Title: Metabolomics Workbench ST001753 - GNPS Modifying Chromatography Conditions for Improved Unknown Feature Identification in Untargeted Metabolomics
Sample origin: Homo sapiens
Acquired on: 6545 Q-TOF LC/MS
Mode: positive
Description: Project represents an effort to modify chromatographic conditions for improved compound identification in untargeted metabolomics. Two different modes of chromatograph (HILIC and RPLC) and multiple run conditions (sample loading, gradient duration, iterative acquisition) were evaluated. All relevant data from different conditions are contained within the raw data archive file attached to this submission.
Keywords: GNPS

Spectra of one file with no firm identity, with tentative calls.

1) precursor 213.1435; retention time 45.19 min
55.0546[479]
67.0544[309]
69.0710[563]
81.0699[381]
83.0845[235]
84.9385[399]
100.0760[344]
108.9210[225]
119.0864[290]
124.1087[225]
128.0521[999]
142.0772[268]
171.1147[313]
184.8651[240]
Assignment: Fragments with one fitting formula: 81.0699 C6H9+, 67.0544 C5H7+, 55.0546 C4H7+. No confident formula. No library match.

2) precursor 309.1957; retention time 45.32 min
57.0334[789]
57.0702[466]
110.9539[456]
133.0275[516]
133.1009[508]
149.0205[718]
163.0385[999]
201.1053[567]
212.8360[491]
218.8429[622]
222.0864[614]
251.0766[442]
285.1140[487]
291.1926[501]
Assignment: Fragments with one fitting formula: 133.1009 C10H13+, 57.0702 C4H9+, 57.0334 C3H5O+. No confident formula. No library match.

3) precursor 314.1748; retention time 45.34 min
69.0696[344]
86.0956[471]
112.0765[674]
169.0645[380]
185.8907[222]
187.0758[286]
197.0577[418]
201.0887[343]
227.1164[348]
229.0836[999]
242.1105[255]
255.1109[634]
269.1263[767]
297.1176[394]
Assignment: Tentative composition C19H24NO3+. Much of the strong signal is not assigned to this ion.

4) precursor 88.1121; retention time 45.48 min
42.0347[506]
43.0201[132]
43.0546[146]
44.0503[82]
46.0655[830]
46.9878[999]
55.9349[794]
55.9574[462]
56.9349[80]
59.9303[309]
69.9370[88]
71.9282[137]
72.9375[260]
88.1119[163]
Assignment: Tentative composition C5H14N+. The call may need more than this one scan. Much of the strong signal is not assigned to this ion.

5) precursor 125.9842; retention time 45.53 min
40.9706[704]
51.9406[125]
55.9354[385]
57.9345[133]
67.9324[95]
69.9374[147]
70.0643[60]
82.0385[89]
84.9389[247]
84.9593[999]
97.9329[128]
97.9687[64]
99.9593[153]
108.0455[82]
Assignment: Likely inorganic or metal-containing ion.

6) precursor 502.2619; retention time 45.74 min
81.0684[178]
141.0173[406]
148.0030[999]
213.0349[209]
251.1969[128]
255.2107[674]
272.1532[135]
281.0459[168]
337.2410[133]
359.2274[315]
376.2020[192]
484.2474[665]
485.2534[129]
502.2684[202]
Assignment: No confident formula. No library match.

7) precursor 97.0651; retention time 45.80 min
41.0389[758] = C3H5+ loss of C3H4O
42.0334[86]
43.0182[707] = C2H3O+ loss of C4H6
54.9372[110]
55.0188[161]
55.0544[355] = C4H7+ loss of C2H2O
55.9456[999]
56.9427[77]
57.0713[219]
67.0544[135] = C5H7+ loss of CH2O
68.9818[134]
77.0371[171]
79.0556[205]
82.0415[128]
Assignment: C6H9O+; most likely C6H8O as [M+H]+. No structure assigned.

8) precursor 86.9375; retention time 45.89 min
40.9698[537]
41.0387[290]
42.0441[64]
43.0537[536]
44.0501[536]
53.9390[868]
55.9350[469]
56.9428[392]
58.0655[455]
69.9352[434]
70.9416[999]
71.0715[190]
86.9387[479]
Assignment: No confident formula. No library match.

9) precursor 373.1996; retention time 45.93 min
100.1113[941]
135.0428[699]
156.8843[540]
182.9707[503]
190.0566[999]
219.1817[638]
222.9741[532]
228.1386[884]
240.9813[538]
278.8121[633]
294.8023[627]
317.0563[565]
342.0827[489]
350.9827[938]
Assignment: Fragments with one fitting formula: 100.1113 C6H14N+. No confident formula. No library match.

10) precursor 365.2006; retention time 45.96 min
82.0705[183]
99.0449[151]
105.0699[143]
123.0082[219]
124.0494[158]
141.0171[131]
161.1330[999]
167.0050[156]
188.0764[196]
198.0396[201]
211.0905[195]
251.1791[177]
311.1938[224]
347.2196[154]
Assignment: Fragments with one fitting formula: 161.1330 C12H17+, 105.0699 C8H9+. No confident formula. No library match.

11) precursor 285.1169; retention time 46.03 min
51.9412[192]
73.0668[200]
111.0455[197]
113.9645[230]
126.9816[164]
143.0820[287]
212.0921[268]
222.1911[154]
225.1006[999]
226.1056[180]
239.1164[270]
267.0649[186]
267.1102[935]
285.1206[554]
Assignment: No confident formula. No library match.

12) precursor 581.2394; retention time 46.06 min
105.0697[89] = C8H9+
215.0461[70]
217.1933[80]
295.1053[76] = C14H17NO6+•
297.1179[70] = C12H17N4O5+
405.1344[83]
466.2211[64]
522.2341[75]
523.2261[83]
537.2473[62] = C32H33N4O4+ loss of CO2
552.5723[92]
554.3413[68]
563.2263[122] = C33H31N4O5+ loss of H2O
581.2378[999] = precursor
Assignment: Tentative composition C33H33N4O6+. The call may need more than this one scan.

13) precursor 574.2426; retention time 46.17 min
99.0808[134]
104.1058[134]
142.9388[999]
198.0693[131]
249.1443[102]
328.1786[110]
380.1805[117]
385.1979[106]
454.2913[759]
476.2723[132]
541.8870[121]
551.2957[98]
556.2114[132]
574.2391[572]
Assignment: Fragments with one fitting formula: 99.0808 C6H11O+. No confident formula. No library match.

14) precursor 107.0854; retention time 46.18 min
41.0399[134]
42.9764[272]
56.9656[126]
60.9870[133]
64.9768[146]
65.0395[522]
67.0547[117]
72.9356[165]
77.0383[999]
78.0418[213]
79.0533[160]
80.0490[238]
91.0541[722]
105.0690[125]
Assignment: Tentative composition C8H11+. The call may need more than this one scan.

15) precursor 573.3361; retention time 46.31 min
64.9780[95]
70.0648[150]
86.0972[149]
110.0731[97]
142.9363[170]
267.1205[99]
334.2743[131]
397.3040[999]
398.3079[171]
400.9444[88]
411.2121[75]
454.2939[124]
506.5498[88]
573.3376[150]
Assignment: Mass differences fit C6H8O6 to 397.3040. Fragments with one fitting formula: 70.0648 C4H8N+. Commonly read as 70.0648 (proline immonium), though other structures fit. No confident formula. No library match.
